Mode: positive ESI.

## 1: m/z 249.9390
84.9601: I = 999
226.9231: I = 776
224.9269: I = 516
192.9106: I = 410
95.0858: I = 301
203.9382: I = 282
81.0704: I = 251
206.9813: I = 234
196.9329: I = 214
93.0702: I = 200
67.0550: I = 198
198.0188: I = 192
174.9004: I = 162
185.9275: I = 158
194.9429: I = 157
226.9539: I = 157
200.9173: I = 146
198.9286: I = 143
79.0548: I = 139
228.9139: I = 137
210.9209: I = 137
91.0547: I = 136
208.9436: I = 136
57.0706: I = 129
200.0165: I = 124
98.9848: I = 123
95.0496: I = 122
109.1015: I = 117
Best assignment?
Reads as inorganic or metal-containing ion. RT 113 s.

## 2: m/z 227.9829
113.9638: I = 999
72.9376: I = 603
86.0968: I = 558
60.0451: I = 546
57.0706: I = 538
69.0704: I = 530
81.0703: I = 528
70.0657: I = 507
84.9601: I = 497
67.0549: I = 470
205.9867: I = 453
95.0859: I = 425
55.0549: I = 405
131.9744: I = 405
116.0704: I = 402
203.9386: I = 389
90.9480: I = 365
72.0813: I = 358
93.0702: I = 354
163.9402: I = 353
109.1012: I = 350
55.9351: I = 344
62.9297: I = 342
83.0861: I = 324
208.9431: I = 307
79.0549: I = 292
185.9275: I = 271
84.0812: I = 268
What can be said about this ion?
Reads as iron adduct ion (FeC6H8N2O4+). This scan alone may not settle the call. RT 119 s.

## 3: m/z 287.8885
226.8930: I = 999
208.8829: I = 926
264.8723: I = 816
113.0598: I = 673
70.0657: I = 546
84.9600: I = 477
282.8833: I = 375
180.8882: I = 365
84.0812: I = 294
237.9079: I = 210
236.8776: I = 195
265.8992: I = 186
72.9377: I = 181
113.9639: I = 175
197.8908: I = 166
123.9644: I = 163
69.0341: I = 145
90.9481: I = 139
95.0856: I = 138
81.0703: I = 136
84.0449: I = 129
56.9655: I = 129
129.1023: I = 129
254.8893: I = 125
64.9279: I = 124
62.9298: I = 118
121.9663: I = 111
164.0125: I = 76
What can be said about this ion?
Reads as inorganic or metal-containing ion. RT 120 s.

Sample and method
MS platform: Q Exactive Plus
Sample: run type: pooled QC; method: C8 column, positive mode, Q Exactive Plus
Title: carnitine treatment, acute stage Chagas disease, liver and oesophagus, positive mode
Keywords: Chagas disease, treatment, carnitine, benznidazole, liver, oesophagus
